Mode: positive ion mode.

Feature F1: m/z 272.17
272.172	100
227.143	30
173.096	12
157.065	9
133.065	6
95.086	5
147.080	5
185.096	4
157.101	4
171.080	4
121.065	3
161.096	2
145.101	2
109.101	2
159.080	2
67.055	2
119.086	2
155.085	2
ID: Small ions: 109.101 C8H13+, 95.086 C7H11+, 67.055 C5H7+. RT 231 s.

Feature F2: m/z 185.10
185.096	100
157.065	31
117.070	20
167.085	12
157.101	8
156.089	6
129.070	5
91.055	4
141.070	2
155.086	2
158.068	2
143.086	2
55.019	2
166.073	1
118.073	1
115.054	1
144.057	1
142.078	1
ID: Small ions: 55.019 C3H3O+. RT 235 s.

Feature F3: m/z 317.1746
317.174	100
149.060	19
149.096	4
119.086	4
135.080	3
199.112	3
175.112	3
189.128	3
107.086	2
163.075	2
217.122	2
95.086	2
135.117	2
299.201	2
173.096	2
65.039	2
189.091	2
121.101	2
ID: Small ions: 149.096 C10H13O+, 135.117 C10H15+, 135.080 C9H11O+, 119.086 C9H11+, 107.086 C8H11+, 95.086 C7H11+, 65.039 C5H5+. RT 240 s.

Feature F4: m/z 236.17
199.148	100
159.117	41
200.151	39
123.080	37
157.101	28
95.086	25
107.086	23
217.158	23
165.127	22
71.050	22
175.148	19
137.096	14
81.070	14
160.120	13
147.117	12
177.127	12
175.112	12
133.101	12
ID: No confident match or formula. RT 240 s.

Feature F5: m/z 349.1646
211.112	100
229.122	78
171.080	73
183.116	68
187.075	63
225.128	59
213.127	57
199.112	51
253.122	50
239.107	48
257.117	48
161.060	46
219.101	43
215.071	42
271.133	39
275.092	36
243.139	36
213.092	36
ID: Not annotated. RT 241 s.

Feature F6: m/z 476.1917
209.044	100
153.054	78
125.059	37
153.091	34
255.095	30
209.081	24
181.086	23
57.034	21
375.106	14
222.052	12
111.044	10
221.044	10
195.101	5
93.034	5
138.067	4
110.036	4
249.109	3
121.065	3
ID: Small ions: 111.044 C6H7O2+, 57.034 C3H5O+. RT 242 s.

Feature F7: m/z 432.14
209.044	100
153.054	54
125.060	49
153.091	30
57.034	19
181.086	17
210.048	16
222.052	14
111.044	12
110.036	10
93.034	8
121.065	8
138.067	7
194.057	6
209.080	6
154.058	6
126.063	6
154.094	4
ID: Small ions: 125.060 C7H9O2+, 121.065 C8H9O+, 111.044 C6H7O2+, 93.034 C6H5O+, 57.034 C3H5O+. RT 243 s.

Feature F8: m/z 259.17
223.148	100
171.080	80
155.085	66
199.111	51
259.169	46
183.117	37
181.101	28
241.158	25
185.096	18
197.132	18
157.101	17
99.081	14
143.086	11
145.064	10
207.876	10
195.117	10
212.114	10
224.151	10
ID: Small ions: 157.101 C12H13+, 155.085 C12H11+, 143.086 C11H11+, 99.081 C6H11O+. RT 246 s.

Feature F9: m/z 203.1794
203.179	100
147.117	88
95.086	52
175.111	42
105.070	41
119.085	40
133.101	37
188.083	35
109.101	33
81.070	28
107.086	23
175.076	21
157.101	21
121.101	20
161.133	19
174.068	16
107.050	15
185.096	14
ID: Small ions: 161.133 C12H17+, 147.117 C11H15+, 133.101 C10H13+, 119.085 C9H11+, 109.101 C8H13+, 107.086 C8H11+, 105.070 C8H9+, 95.086 C7H11+, 81.070 C6H9+. RT 246 s.

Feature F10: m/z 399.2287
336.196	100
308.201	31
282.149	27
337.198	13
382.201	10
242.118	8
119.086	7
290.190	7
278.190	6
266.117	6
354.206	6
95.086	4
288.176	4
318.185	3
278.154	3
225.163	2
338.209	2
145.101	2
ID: Small ions: 119.086 C9H11+. RT 248 s.

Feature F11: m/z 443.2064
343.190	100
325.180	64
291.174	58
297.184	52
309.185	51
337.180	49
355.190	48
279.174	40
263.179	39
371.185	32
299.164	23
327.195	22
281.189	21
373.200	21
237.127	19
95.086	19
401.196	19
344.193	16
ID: Small ions: 95.086 C7H11+. RT 249 s.

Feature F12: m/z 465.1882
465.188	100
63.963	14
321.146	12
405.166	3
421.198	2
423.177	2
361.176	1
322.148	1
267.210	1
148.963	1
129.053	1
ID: No annotation. RT 250 s.

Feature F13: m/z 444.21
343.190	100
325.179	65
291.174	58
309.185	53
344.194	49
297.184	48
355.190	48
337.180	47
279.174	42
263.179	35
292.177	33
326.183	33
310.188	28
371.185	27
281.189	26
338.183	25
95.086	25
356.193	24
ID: Small ions: 95.086 C7H11+. RT 250 s.

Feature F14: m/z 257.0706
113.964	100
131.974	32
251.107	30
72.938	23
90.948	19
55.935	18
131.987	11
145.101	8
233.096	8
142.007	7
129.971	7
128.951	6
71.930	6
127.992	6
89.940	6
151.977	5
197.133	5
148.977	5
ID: Likely iron adduct ion: FeC10H19NO3+. RT 254 s.

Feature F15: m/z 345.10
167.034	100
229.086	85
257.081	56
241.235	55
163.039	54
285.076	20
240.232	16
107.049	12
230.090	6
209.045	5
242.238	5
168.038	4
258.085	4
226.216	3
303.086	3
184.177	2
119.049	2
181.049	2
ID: Small ions: 107.049 C7H7O+. RT 256 s.

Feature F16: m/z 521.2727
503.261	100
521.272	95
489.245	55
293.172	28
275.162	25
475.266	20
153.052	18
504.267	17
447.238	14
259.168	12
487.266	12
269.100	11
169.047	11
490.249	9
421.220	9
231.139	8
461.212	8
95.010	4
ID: Unknown. RT 257 s.

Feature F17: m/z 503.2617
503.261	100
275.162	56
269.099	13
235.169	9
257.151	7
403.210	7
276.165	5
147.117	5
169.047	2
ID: Small ions: 147.117 C11H15+. RT 258 s.

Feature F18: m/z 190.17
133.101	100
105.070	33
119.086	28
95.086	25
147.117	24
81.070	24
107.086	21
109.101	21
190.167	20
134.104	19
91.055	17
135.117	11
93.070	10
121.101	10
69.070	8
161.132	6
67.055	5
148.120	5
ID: Small ions: 161.132 C12H17+, 147.117 C11H15+, 135.117 C10H15+, 133.101 C10H13+, 119.086 C9H11+. RT 258 s.

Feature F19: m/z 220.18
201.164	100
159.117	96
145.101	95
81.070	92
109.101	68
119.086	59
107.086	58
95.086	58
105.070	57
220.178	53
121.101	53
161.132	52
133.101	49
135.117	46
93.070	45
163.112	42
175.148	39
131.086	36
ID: Small ions: 161.132 C12H17+, 159.117 C12H15+, 145.101 C11H13+, 135.117 C10H15+, 133.101 C10H13+, 131.086 C10H11+, 119.086 C9H11+, 109.101 C8H13+, 107.086 C8H11+, 105.070 C8H9+, 95.086 C7H11+, 93.070 C7H9+, 81.070 C6H9+. RT 258 s.

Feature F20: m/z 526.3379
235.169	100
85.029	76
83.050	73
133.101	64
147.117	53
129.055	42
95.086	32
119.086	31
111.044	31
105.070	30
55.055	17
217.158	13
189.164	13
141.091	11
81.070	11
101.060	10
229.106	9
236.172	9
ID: Small ions: 147.117 C11H15+, 133.101 C10H13+, 119.086 C9H11+, 111.044 C6H7O2+, 105.070 C8H9+, 101.060 C5H9O2+, 95.086 C7H11+, 85.029 C4H5O2+, 83.050 C5H7O+, 81.070 C6H9+, 55.055 C4H7+. RT 260 s.

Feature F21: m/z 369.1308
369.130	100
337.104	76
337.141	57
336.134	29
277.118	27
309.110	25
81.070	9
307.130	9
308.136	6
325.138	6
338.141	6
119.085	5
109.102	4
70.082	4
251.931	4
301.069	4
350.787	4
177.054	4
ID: Small ions: 119.085 C9H11+, 109.102 C8H13+, 81.070 C6H9+. RT 262 s.

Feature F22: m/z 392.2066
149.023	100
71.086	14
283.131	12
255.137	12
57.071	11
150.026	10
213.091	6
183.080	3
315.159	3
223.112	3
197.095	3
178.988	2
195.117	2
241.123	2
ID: Small ions: 71.086 C5H11+, 57.071 C4H9+. RT 262 s.

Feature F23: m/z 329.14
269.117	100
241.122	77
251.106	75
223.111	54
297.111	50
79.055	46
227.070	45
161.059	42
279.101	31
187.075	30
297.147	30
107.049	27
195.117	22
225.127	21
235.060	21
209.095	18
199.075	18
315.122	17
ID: Small ions: 107.049 C7H7O+, 79.055 C6H7+. RT 263 s.

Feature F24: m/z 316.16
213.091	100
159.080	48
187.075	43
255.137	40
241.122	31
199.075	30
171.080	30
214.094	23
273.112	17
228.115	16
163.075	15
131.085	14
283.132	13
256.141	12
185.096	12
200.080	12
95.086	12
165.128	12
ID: Likely calcium adduct ion: CaC12H28N4OS+. RT 266 s.

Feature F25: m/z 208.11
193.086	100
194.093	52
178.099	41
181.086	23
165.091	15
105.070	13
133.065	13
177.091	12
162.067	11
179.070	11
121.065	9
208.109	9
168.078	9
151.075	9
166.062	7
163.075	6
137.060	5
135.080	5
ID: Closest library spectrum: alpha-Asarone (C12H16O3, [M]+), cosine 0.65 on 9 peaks; too weak to name it. Small ions: 121.065 C8H9O+, 105.070 C8H9+. RT 269 s.

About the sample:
Organism or sample type: Euphorbiaceae
MS platform: Q-Exactive Plus
Preparation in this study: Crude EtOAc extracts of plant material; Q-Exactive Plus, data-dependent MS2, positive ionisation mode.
Run details: extract: ethyl acetate; setting: New Caledonia; material: plant crude extract; method: Q-Exactive Plus, ddMS2, positive mode
Study: New Caledonian Euphorbiaceae part1
